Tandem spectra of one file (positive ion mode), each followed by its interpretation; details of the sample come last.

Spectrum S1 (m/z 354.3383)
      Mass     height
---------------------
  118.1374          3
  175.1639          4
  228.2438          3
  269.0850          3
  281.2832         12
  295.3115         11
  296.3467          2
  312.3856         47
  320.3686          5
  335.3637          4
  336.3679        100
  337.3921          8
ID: Tentative composition C22H44NO2+. Some main peaks are unassigned, so the spectrum may be mixed. RT = 1647 s

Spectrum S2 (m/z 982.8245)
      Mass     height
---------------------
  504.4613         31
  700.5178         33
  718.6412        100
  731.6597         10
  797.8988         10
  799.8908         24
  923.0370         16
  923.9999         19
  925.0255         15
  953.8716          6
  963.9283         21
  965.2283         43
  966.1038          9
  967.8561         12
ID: Composition C58H113NO8P+; not identified further. This ion alone may not settle the call. RT = 1628 s

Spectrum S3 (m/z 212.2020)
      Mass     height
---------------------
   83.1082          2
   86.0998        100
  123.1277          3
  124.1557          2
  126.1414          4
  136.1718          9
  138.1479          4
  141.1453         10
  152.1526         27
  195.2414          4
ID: Tentative composition C13H26NO+. Some main peaks are unassigned, so the spectrum may be mixed. RT = 1586 s

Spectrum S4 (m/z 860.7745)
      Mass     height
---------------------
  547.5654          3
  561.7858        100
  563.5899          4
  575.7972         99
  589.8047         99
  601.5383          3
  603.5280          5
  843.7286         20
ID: Tentative composition C54H102NO6+. Some main peaks are unassigned, so the spectrum may be mixed. RT = 1654 s

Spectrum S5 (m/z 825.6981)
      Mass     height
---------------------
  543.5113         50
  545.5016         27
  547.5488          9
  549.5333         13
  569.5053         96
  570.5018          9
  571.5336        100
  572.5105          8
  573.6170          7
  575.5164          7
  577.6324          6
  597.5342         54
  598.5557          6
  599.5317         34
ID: Composition C51H94NaO6+; not identified further. This scan alone may not settle the call. RT = 1649 s

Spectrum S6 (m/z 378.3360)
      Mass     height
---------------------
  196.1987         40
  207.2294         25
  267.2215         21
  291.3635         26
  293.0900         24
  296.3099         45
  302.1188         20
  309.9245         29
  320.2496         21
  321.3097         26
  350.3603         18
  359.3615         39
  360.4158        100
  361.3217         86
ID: Tentative composition C22H45NNaO2+. This ion alone may not settle the call. Some main peaks are unassigned, so the spectrum may be mixed. RT = 1619 s

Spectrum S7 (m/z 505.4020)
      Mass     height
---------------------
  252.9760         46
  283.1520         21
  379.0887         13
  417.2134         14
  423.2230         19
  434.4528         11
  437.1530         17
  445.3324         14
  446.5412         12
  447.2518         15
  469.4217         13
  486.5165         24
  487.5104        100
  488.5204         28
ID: Tentative composition C30H53N2O4+. This scan alone may not settle the call. Some main peaks are unassigned, so the spectrum may be mixed. RT = 1585 s

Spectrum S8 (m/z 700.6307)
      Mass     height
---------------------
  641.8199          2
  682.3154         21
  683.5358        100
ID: Tentative composition C42H86NO4S+. This scan alone may not settle the call. Some main peaks are unassigned, so the spectrum may be mixed. RT = 1632 s

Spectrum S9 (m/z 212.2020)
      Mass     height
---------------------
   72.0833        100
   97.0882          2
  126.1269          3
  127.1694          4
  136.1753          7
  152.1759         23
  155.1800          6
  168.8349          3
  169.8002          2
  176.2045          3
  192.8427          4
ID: Tentative composition C13H26NO+. Some main peaks are unassigned, so the spectrum may be mixed. RT = 1654 s

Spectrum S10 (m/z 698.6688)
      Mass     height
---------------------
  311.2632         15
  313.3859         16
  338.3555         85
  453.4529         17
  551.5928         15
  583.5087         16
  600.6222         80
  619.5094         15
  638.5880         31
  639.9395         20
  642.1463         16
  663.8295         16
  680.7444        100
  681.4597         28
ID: Tentative composition C43H88NO5+. RT = 1603 s

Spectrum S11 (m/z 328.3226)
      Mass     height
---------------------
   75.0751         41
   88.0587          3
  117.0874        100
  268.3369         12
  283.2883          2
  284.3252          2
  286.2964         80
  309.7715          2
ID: Tentative composition C20H42NO2+. Some main peaks are unassigned, so the spectrum may be mixed. RT = 1591 s

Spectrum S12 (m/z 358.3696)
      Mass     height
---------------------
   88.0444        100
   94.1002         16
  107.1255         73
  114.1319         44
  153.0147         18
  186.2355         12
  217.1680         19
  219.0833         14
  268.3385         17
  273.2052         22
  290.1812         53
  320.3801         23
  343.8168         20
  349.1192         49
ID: Tentative composition C22H48NO2+. RT = 1597 s

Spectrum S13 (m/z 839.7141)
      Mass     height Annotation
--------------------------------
  535.5687         14
  549.5723         15
  557.5505         99
  561.5992          8 C39H77O+
  563.6414         15
  571.5464         96
  572.5455         10
  583.5714         67 C37H75O4+
  585.5870        100 C37H77O4+
  586.5632          9
  589.6290         10
  597.5649         40 C41H73O2+
  599.5665          9
  611.5801         63 C42H75O2+
ID: Tentative composition C52H96NaO6+. RT = 1655 s

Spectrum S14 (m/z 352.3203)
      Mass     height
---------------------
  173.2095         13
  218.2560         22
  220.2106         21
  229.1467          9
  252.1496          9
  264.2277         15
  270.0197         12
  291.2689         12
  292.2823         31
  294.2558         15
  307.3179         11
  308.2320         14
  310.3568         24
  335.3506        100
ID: Tentative composition C20H43NNaO2+. This ion alone may not settle the call. Some main peaks are unassigned, so the spectrum may be mixed. RT = 1592 s

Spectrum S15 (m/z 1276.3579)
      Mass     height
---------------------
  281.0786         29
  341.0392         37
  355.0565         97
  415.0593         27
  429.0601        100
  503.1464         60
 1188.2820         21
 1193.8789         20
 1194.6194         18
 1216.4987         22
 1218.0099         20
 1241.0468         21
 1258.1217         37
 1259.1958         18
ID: Likely siloxane background ion. This scan alone may not settle the call. RT = 1582 s

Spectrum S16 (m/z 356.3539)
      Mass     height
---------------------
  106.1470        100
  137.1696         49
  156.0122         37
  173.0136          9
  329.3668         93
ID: Composition C22H46NO2+; not identified further. Some main peaks are unassigned, so the spectrum may be mixed. RT = 1650 s

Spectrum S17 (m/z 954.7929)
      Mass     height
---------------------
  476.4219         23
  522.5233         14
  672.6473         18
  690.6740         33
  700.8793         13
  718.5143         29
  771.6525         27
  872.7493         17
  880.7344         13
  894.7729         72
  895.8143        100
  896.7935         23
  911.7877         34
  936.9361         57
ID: Tentative composition C56H109NO8P+. This ion alone may not settle the call. RT = 1603 s

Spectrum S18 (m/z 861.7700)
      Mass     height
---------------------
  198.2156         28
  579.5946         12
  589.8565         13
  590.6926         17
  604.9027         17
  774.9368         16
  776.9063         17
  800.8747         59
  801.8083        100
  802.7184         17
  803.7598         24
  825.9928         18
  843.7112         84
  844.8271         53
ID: Tentative composition C53H101N2O6+. This ion alone may not settle the call. Some main peaks are unassigned, so the spectrum may be mixed. RT = 1641 s

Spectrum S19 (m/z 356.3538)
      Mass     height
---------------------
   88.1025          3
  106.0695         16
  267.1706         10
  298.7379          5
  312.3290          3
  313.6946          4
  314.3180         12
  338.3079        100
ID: Composition C22H46NO2+; not identified further. Some main peaks are unassigned, so the spectrum may be mixed. RT = 1606 s

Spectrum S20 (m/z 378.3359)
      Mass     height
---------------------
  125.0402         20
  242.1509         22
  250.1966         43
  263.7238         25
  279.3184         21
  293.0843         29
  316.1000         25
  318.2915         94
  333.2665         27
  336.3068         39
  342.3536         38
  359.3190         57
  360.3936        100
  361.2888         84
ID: Tentative composition C22H45NNaO2+. This ion alone may not settle the call. Some main peaks are unassigned, so the spectrum may be mixed. RT = 1589 s

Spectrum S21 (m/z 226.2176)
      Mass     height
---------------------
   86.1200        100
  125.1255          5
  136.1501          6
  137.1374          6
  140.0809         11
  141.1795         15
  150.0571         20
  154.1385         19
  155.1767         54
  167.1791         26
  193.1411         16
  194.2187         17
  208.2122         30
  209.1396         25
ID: Tentative composition C14H28NO+. This scan alone may not settle the call. Some main peaks are unassigned, so the spectrum may be mixed. RT = 1646 s

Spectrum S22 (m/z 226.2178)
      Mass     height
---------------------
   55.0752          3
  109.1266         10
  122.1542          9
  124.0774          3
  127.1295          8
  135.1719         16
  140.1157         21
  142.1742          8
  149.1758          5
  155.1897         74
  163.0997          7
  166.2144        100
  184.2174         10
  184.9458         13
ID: Tentative composition C14H28NO+. This scan alone may not settle the call. Some main peaks are unassigned, so the spectrum may be mixed. RT = 1615 s

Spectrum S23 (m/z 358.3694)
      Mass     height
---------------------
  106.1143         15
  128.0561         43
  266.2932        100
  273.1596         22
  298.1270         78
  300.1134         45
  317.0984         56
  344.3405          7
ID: Tentative composition C22H48NO2+. Some main peaks are unassigned, so the spectrum may be mixed. RT = 1650 s

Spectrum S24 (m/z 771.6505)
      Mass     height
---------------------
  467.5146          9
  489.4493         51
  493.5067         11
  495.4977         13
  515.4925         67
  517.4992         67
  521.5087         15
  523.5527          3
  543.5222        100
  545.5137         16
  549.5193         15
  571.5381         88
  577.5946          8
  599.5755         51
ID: Composition C47H88NaO6+; not identified further. This ion alone may not settle the call. RT = 1607 s

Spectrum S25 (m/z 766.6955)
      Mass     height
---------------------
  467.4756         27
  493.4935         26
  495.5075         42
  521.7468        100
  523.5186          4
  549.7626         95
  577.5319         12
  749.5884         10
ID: Composition C47H92NO6+; not identified further. This scan alone may not settle the call. Some main peaks are unassigned, so the spectrum may be mixed. RT = 1604 s

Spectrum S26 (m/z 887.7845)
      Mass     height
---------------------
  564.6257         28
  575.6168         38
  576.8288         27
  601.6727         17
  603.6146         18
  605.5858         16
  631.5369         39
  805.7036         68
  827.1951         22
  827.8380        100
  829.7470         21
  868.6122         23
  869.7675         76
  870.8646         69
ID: Composition C55H103N2O6+; not identified further. This ion alone may not settle the call. RT = 1647 s

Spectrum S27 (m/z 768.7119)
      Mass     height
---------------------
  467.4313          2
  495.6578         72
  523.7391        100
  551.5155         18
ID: Tentative composition C47H94NO6+. Some main peaks are unassigned, so the spectrum may be mixed. RT = 1640 s

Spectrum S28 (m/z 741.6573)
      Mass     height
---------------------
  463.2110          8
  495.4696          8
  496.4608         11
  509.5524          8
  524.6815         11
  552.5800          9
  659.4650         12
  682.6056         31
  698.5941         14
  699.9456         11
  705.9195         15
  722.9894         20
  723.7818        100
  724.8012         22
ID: Tentative composition C44H89N2O4S+. This ion alone may not settle the call. RT = 1632 s

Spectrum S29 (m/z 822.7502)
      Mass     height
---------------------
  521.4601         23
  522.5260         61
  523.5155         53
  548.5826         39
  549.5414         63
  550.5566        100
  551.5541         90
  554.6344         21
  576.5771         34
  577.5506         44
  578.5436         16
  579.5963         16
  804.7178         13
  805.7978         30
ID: Tentative composition C51H98NO6+. The selected precursor is its M+2 isotope peak. RT = 1642 s

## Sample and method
Organism or sample type: Homo sapiens
Mass spectrometer: LTQ Orbitrap Velos
Treatment: viral protein NSP6 plasmid
Strain: HEK293T
Time: 48 h
Material: cells
Study: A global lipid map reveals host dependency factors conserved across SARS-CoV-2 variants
